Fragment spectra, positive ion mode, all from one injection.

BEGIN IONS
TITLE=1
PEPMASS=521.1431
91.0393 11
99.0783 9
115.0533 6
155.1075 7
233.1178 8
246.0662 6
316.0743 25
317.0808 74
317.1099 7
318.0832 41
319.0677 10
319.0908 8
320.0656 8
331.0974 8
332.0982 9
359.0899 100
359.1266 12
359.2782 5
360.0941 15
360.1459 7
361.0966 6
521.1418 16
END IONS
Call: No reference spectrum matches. No formula scored well. Precursor loses C6H10O5 to 359.0899. By mass alone: 115.0533 C9H7+, 91.0393 C3H7O3+. Eluted at 748 s.

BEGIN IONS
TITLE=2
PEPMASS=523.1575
85.0316 8
121.0248 4
185.0565 5
198.0699 4
214.1700 5
303.1023 6
305.1213 7
315.1037 9
317.0793 5 C20H13O4+
319.0998 8
333.1094 9
343.0949 14 C22H15O4+ loss of C6H12O6
344.1043 8
345.0725 6
346.0820 17 C21H14O5+•
359.0911 22 C22H15O5+ loss of C6H12O5
360.0993 100 C22H16O5+•
361.1050 98 C22H17O5+ loss of C6H10O5
362.1099 17
362.1413 4
363.1098 7
END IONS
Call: Tentative composition C28H27O10+. (p = 0.68). Eluted at 785 s.

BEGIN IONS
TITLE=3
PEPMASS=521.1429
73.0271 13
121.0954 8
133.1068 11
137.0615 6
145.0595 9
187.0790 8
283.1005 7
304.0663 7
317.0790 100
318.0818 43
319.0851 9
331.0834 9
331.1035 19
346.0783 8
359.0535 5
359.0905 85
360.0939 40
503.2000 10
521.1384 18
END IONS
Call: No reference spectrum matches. No formula scored well. Precursor loses C6H10O5 to 359.0905. Eluted at 748 s.

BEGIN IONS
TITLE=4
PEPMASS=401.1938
72.9785 5
77.0372 5
91.0532 11 C7H7+
95.0512 6
101.0567 5
107.0491 53 C7H7O+
117.0725 4
127.0352 4
133.0617 6
135.0800 100 C9H11O+
135.1163 5 C10H15+
136.0828 7
137.0569 6
145.1001 5 C11H13+
146.0538 5
157.0098 5
173.0954 51 C12H13O+
174.0935 5
209.1166 94 C12H17O3+ loss of C11H12O3
210.1198 13
223.0742 5 C15H11O2+ loss of C8H18O4
226.0849 5
233.1140 7
251.1087 5
268.1364 7
310.0909 4
342.1706 4
END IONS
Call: C23H29O6+; most likely C23H28O6 as [M+H]+. No structure assigned. Class: Benzene and substituted derivatives. (p = 0.75). Eluted at 756 s.

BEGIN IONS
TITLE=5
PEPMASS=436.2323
57.0336 10 C3H5O+
61.0143 13
96.9064 6
102.0523 15
103.0564 10
106.0385 6
107.0483 34 C7H7O+
108.0504 8
115.0518 11
117.0544 67 C5H9O3+
118.0569 15
129.0551 9 C6H9O3+
135.0806 100 C9H11O+
146.0503 11
173.0954 11 C12H13O+
209.0790 10
209.1176 24 C12H17O3+
239.1052 10 C16H15O2+ loss of C7H19NO5
251.1277 30 C14H19O4+ loss of C9H15NO3
368.8435 8
399.0448 7
399.2130 11
401.2008 6
402.1944 13
END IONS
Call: Composition C23H34NO7+; not identified further. A better scan would help confirm this. (p = 0.95). Eluted at 755 s.

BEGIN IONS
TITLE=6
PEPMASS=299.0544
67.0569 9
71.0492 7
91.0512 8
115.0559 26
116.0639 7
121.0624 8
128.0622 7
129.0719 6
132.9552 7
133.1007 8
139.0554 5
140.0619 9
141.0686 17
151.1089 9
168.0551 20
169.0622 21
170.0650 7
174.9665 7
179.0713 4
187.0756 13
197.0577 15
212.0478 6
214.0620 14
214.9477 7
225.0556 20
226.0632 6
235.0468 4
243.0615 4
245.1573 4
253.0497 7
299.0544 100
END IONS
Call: Composition C16H11O6+; not identified further. Eluted at 761 s.

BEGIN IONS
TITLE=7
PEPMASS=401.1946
55.0540 7 C4H7+
79.0553 5
95.0475 5
103.0555 6
105.0676 6
107.0503 32
129.0642 5
131.0595 5
135.0801 100 C9H11O+
137.0854 5
145.0624 15
149.1342 6
169.0592 6
173.0956 45 C12H13O+
178.0694 5
209.1148 52
210.1211 11
214.1790 7
216.0064 4
237.0929 5
294.1543 5
341.1620 6
343.1176 4 C19H19O6+ loss of C4H10
381.1922 4
END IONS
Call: C23H29O6+; most likely C23H28O6 as [M+H]+. No structure assigned. A better scan would help confirm this. (p = 0.77). Eluted at 756 s.

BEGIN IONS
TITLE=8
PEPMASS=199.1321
55.0162 4
55.0550 28 C4H7+ loss of C7H12O3
57.0699 11 C4H9+ loss of C7H10O3
67.0557 5
69.0695 8 C5H9+ loss of C6H10O3
84.0557 5
85.0633 5
91.0529 8
93.0688 6 C7H9+ loss of C4H10O3
96.0881 5
107.0828 7
109.0992 6
111.0435 100 C6H7O2+ loss of C5H12O
112.0476 8
113.0605 8
123.9477 5
125.0604 28 C7H9O2+ loss of C4H10O
126.0611 5
127.0795 5
128.9522 10
135.0803 10 C9H11O+ loss of C2H8O2
136.0838 4
138.1034 6
146.9574 6
END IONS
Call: C11H19O3+; most likely C11H18O3 as [M+H]+. No structure assigned. A better scan would help confirm this. (p = 0.84). Eluted at 781 s.

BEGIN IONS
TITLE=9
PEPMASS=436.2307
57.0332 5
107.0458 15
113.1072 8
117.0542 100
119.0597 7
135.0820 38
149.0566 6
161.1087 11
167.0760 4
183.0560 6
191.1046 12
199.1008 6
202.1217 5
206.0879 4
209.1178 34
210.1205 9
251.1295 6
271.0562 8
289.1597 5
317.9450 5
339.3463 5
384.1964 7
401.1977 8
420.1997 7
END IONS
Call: Composition C23H34NO7+; not identified further. A better scan would help confirm this. Eluted at 754 s.

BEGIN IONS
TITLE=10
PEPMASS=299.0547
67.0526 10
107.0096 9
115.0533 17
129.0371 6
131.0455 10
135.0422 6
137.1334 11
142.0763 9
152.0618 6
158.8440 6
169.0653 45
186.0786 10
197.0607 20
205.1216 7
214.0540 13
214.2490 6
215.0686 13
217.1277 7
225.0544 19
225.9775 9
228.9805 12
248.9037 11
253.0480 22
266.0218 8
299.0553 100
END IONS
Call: Tentative composition C16H11O6+. Eluted at 762 s.

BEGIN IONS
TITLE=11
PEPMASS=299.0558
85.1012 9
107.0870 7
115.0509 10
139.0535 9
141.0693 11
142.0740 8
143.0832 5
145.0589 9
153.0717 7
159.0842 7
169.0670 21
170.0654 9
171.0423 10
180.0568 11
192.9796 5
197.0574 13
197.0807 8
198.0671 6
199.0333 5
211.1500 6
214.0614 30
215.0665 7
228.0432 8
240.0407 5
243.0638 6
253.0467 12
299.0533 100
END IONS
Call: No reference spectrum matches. No formula scored well. By mass alone: 141.0693 C11H9+, 85.1012 C6H13+. Eluted at 762 s.

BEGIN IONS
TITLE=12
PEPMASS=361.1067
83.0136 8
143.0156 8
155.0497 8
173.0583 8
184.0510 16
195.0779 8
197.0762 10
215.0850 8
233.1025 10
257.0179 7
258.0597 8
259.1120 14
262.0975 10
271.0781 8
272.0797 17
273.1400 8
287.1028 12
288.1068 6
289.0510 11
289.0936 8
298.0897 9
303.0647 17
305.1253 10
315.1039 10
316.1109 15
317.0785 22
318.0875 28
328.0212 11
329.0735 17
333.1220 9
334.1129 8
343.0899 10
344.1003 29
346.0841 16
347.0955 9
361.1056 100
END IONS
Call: Tentative composition C22H17O5+. A better scan would help confirm this. Eluted at 784 s.

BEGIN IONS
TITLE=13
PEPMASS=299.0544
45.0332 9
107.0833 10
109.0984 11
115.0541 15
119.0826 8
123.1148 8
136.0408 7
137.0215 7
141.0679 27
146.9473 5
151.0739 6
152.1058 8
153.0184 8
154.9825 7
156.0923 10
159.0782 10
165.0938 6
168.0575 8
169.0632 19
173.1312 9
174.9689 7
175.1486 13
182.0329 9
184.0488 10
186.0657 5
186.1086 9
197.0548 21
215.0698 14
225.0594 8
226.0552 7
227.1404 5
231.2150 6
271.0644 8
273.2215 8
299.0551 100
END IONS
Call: Composition C16H11O6+; not identified further. A better scan would help confirm this. Eluted at 758 s.

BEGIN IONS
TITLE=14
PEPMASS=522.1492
98.9826 9
127.0411 14 C9H5N+•
161.9110 10
183.0429 5 C12H7O2+
200.0645 8
203.9660 6
207.9673 8
243.7579 8
261.0843 8
262.2761 8
275.1403 7
285.0687 6
290.0921 10 C17H12N3O2+
292.1041 6
304.1066 8 C18H14N3O2+
315.0995 7
316.3611 11
332.0994 13 C16H16N2O6+•
333.1102 12
342.0888 7
343.0964 17 C22H15O4+ loss of C4H9N3O5
343.3421 14
345.0727 8
346.0818 15 C19H12N3O4+ loss of C7H12O5
359.0882 33 C17H15N2O7+ loss of C9H9NO2
359.2203 9
360.0990 100 C22H16O5+•
361.1042 53 C20H15N3O4+•
361.1466 7
362.1073 5
425.2635 8
486.3639 8
504.1100 5
END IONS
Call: Tentative composition C26H24N3O9+. (p = 0.57). Eluted at 782 s.

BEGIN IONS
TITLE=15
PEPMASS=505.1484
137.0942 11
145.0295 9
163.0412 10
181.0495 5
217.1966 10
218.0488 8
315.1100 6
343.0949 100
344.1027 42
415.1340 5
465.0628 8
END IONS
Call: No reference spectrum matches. No formula scored well. Eluted at 784 s.

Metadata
Sample origin: Nepenthes x ventrata
Instrument: Bruker Daltonics maXis series
Treatment: fed Drosophila melanogaster
Method: concentrated injection, positive mode
Time: 72 h
Extract: polar (methanol buffer)
Material: leaf blade
Study: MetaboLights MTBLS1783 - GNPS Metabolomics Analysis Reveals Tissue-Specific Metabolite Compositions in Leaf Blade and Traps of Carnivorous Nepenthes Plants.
Tags: GNPS Metabolomics MetaboLights
